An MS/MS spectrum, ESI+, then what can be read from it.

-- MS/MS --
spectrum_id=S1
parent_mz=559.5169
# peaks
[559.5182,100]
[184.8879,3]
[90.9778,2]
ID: Composition C34H68N2NaO2+; not identified further. This ion alone may not settle the call. RT = 479 s
